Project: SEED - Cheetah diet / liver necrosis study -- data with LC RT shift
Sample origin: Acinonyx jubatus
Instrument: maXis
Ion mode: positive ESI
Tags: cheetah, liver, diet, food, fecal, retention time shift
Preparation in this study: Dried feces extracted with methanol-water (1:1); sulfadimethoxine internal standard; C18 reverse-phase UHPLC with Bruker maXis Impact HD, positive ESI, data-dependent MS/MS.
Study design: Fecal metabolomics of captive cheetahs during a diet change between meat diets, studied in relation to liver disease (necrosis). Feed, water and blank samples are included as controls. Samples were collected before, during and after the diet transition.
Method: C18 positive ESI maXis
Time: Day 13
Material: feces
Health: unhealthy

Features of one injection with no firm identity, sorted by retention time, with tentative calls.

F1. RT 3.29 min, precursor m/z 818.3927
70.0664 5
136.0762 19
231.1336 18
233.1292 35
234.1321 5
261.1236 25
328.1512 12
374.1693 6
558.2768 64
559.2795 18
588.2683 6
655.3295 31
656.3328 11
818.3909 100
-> Tentative composition C38H56N7O13+. Confidence 0.64.

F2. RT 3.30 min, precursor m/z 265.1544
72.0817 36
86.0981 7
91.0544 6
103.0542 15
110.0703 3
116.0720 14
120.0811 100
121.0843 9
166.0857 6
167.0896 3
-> Tentatively 2-(5-aminopentanoylamino)-3-phenylpropanoic acid, NCCCCC(=O)NC(Cc1ccccc1)C(=O)O (C14H20N2O3, [M+H]+). Class: Carboxylic acids and derivatives. A better scan would help confirm this. Confidence 0.69.
Possible structures for C14H20N2O3 [M+H]+ (probability): 2-(5-aminopentanoylamino)-3-phenylpropanoic acid, NCCCCC(=O)NC(Cc1ccccc1)C(=O)O (0.69); something else (0.31)

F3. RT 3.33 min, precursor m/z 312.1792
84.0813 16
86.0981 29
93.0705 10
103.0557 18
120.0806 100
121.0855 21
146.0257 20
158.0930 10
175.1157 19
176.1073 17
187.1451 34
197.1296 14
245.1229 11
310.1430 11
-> Small ions: 120.0806 C8H10N+, 93.0705 C7H9+, 84.0813 C5H10N+. Often a marker: 120.0806 (phenylalanine immonium), 84.0813 (lysine or pipecolate immonium); isomers are possible.

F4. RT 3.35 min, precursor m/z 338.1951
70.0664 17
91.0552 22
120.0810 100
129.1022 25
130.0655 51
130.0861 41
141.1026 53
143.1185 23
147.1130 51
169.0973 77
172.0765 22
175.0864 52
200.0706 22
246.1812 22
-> Small ions: 147.1130 C6H15N2O2+, 143.1185 C7H15N2O+, 141.1026 C7H13N2O+, 130.0655 C9H8N+, 120.0810 C8H10N+. Often a marker: 130.0655 (indole methylene), 120.0810 (phenylalanine immonium); isomers are possible.

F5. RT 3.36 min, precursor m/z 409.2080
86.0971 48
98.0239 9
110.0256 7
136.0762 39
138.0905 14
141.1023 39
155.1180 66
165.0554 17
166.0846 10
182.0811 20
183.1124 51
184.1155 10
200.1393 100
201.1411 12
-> [M+H]+ of C19H28N4O6; a weak lead is Asn-Leu-Tyr, CC(C)CC(NC(=O)C(N)CC(N)=O)C(=O)NC(Cc1ccc(O)cc1)C(=O)O or something close to it. Class: Polypeptides. Confidence 0.52.
Possible structures for C19H28N4O6 [M+H]+ (probability): Asn-Leu-Tyr, CC(C)CC(NC(=O)C(N)CC(N)=O)C(=O)NC(Cc1ccc(O)cc1)C(=O)O (0.42); Asn-Ile-Tyr, CCC(C)C(NC(=O)C(N)CC(N)=O)C(=O)NC(Cc1ccc(O)cc1)C(=O)O (0.10); something else (0.48)

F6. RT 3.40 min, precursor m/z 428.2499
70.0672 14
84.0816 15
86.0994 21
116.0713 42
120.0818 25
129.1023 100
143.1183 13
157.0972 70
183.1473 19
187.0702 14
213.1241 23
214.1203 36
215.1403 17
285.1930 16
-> Likely formula C19H33N5O6 ([M+H]+, ion C19H34N5O6+). Class: Polypeptides. A better scan would help confirm this. Confidence 0.87.

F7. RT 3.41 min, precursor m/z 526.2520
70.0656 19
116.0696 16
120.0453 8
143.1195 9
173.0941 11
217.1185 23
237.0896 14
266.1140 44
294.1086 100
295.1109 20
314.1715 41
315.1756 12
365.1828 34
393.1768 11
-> Small ions: 70.0656 C4H8N+. Often a marker: 70.0656 (proline immonium); isomers are possible.

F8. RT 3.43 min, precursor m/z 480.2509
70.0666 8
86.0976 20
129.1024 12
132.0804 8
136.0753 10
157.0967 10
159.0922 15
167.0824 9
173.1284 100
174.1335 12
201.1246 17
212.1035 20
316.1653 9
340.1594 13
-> Small ions: 159.0922 C10H11N2+, 132.0804 C9H10N+, 129.1024 C6H13N2O+.

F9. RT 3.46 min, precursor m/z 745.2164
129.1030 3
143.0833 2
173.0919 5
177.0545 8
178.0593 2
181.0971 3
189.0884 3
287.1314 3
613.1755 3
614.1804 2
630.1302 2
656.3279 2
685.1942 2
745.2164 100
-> Neutral losses: C2H4O2 to 685.1942, C5H8O4 to 613.1755. Small ions: 173.0919 C7H13N2O3+, 129.1030 C6H13N2O+.

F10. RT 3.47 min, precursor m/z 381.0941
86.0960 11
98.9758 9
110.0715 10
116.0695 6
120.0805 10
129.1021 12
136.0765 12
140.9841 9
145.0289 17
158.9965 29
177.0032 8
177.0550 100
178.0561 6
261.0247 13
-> Small ions: 136.0765 C8H10NO+, 120.0805 C8H10N+, 110.0715 C5H8N3+, 86.0960 C5H12N+.

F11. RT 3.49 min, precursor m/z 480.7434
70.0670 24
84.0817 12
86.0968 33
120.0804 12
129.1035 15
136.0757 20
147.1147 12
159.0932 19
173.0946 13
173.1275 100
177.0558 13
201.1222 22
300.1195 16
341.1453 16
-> Small ions: 120.0804 C8H10N+, 86.0968 C5H12N+. Often a marker: 86.0968 (leucine or isoleucine immonium); isomers are possible.

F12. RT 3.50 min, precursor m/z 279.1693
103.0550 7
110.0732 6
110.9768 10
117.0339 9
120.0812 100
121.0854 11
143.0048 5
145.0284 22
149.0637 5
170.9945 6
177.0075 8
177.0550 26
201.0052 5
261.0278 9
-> Likely formula C15H22N2O3 ([M+H]+, ion C15H23N2O3+). Class: Carboxylic acids and derivatives. Confidence 0.78.
Possible structures for C15H22N2O3 [M+H]+ (probability): H-Phe-Leu-OH, CC(C)CC(NC(=O)C(N)Cc1ccccc1)C(=O)O (0.10); Phenylalanylisoleucine, CCC(C)C(NC(=O)C(N)Cc1ccccc1)C(=O)O (0.04); something else (0.86)

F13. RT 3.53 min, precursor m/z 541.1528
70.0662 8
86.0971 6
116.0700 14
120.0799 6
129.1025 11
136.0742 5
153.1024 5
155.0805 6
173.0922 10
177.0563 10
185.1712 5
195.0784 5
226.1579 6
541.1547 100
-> Small ions: 173.0922 C7H13N2O3+, 153.1024 C8H13N2O+, 129.1025 C6H13N2O+, 86.0971 C5H12N+. Often a marker: 86.0971 (leucine or isoleucine immonium); isomers are possible.

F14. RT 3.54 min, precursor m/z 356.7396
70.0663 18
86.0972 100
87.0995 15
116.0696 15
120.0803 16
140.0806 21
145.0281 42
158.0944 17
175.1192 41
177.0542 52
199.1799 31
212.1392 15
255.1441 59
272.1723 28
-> Small ions: 120.0803 C8H10N+, 86.0972 C5H12N+. Often a marker: 120.0803 (phenylalanine immonium), 86.0972 (leucine or isoleucine immonium); isomers are possible.

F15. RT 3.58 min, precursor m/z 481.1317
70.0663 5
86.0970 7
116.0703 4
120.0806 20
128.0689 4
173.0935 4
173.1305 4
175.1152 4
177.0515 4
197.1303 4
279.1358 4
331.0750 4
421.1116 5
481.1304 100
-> Neutral losses: C2H4O2 to 421.1116. Small ions: 120.0806 C8H10N+, 116.0703 C5H10NO2+, 86.0970 C5H12N+. Often a marker: 120.0806 (phenylalanine immonium), 86.0970 (leucine or isoleucine immonium); isomers are possible.

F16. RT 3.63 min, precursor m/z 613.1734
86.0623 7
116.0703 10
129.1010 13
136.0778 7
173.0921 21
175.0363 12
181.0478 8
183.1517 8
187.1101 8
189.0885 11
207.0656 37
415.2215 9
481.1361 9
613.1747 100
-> Small ions: 173.0921 C7H13N2O3+, 116.0703 C5H10NO2+.

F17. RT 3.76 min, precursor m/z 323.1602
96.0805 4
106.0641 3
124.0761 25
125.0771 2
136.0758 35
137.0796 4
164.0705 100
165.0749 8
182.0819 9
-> Tentative composition C16H23N2O5+. Confidence 0.51.

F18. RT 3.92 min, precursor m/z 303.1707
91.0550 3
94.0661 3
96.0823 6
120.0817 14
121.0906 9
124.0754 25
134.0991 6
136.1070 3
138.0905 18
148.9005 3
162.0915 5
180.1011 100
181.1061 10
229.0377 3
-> Tentative composition C17H23N2O3+. This spectrum alone may not be enough to confirm it.

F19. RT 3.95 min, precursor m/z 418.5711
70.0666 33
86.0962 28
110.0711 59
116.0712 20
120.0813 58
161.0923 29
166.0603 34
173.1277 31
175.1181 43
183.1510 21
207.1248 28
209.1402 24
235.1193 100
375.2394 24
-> Small ions: 161.0923 C6H13N2O3+, 120.0813 C8H10N+, 116.0712 C5H10NO2+, 110.0711 C5H8N3+, 86.0962 C5H12N+. Often a marker: 120.0813 (phenylalanine immonium), 110.0711 (histidine immonium), 86.0962 (leucine or isoleucine immonium); isomers are possible.

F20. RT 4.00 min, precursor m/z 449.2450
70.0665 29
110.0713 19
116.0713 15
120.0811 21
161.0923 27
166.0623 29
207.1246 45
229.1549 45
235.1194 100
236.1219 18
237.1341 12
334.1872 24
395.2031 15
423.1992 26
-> Probably not a sample metabolite as such: magnesium adduct ion, MgC17H37N4O8+. Confidence 0.81.

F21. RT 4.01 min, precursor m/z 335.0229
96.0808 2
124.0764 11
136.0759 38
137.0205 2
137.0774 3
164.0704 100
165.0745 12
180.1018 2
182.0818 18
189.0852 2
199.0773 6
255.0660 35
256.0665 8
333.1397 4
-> The ion is C15H11O7S+. A better scan would help confirm this. Much of the strong signal is not assigned to this ion.

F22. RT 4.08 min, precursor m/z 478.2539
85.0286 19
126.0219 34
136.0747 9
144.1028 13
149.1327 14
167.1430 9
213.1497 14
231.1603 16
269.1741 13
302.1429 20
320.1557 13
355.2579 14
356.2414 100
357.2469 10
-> Small ions: 149.1327 C11H17+, 144.1028 C7H14NO2+, 85.0286 C4H5O2+.

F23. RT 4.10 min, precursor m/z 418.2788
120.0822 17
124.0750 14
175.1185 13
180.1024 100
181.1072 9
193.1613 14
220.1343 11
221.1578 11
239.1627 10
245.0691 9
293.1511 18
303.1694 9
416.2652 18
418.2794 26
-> A weak lead: CAR 14:1;O3, C21H39NO7, [M+H]+. A better scan would help confirm this. Confidence 0.56.

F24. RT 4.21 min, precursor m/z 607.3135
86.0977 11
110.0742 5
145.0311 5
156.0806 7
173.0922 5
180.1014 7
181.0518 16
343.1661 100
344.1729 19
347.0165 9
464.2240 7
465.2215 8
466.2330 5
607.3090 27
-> Tentative composition C33H43N4O7+. A better scan would help confirm this. Confidence 0.68.

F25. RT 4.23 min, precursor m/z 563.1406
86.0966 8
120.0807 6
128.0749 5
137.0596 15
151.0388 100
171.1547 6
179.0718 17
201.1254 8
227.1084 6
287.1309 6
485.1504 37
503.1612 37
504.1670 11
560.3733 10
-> Small ions: 120.0807 C8H10N+, 86.0966 C5H12N+.

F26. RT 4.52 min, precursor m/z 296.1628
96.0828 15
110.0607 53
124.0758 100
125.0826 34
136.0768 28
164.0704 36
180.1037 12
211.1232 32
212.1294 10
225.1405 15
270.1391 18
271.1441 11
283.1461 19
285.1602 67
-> Small ions: 124.0758 C7H10NO+, 110.0607 C6H8NO+.

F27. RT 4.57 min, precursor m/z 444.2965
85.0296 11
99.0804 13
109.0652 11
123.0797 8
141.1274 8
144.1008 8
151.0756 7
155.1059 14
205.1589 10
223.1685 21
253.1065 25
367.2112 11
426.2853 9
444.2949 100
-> Neutral losses: H2O to 426.2853. Small ions: 109.0652 C7H9O+, 99.0804 C6H11O+.

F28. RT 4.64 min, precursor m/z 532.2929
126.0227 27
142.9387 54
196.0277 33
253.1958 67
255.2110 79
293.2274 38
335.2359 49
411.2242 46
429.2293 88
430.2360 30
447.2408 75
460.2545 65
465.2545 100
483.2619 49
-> Likely formula C26H45NO8S ([M+H]+, ion C26H46NO8S+). Class: Steroids and steroid derivatives. Confidence 0.88.

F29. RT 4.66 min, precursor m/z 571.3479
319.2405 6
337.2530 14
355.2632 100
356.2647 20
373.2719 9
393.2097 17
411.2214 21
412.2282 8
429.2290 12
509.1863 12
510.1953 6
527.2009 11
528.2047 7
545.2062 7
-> The ion is C30H51O10+. A better scan would help confirm this. Much of the strong signal is not assigned to this ion.
